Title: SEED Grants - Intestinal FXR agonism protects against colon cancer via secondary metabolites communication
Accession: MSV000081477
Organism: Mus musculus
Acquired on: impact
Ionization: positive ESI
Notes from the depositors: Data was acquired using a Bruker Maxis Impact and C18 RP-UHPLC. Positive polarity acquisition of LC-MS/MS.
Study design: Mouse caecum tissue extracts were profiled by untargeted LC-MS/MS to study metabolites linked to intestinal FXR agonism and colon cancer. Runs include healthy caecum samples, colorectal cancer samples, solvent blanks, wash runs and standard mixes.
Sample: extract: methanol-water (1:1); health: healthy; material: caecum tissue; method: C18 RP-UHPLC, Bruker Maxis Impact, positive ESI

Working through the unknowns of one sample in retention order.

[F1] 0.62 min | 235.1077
107.0492   999 (C7H7O+)
136.0750   463 (C8H10NO+)
119.0478   259
120.0813   160 (C8H10N+)
108.0527   122
162.0892   106
91.0556   78
103.0543   64 (C8H7+)
188.0721   44
109.0632   43
118.0589   37
188.9229   37
137.0766   34
122.0643   30
Call: C12H15N2O3+; most likely C12H14N2O3 as [M+H]+. No structure assigned. Likely class: Carboxylic acids and derivatives.
Ranked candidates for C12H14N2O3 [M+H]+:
  cyclo(L-Tyr-Ala), CC1NC(=O)C(Cc2ccc(O)cc2)NC1=O 0.39
  other 0.61

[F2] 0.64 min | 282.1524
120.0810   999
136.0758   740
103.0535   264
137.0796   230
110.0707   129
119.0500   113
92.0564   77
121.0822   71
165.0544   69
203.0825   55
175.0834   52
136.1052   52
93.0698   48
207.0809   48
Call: Tentative composition C14H21N2O4+. What was isolated is the M+1 isotope of that ion.

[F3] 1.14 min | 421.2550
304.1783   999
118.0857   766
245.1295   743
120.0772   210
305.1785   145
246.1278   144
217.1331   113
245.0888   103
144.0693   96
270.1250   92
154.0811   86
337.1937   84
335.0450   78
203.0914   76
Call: By mass alone: 118.0857 C5H12NO2+.

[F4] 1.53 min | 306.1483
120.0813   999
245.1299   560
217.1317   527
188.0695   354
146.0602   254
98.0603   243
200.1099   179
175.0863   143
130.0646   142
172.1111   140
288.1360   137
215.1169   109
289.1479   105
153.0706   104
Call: By mass alone: 130.0646 C9H8N+, 98.0603 C5H8NO+.

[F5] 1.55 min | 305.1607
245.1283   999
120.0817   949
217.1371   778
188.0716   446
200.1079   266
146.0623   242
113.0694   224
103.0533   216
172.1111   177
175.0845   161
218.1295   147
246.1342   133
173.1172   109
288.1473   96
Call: Likely 3-[(2S,5S)-5-benzyl-3,6-dioxopiperazin-2-yl]propylurea, NC(=O)NCCCC1NC(=O)C(Cc2ccccc2)NC1=O or a close isomer (C15H20N4O3, [M+H]+).

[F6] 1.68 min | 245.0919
130.0654   999 (C9H8N+)
131.9754   173
120.0795   135
131.0615   126
84.0818   88
197.1279   85
120.1185   78
164.1319   72
101.0923   71
160.9895   69
133.0078   68
159.0653   67
168.0990   67
219.1157   66
Call: Tentative composition C13H13N2O3+.

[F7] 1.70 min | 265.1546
120.0811   999 (C8H10N+)
91.0549   548 (C7H7+)
175.0867   264 (C10H11N2O+)
157.0776   252
107.0492   226 (C7H7O+)
130.0656   217 (C9H8N+)
136.0734   211
176.0904   176
92.0590   149
103.0525   105
147.0914   92 (C9H11N2+)
118.0642   90 (C8H8N+)
166.0883   81
204.0822   74
Call: C14H21N2O3+; most likely C14H20N2O3 as [M+H]+. No structure assigned.

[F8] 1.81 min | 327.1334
136.0751   999 (C8H10NO+)
107.0487   742 (C7H7O+)
119.0484   159 (C8H7O+)
114.0437   148
221.0905   138
254.1162   137 (C16H16NO2+)
137.0820   125
146.0572   70
91.0555   65
134.0575   51
132.0810   45 (C9H10N+)
116.9644   43
109.0657   40
115.0502   38
Call: [M+H]+ of C18H18N2O4; a weak lead is O=C1NC(Cc2ccc(O)cc2)C(=O)NC1Cc1ccc(O)cc1 or something close to it. Likely class: Carboxylic acids and derivatives.
Ranked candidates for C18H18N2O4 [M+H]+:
  O=C1NC(Cc2ccc(O)cc2)C(=O)NC1Cc1ccc(O)cc1 0.42
  other 0.58
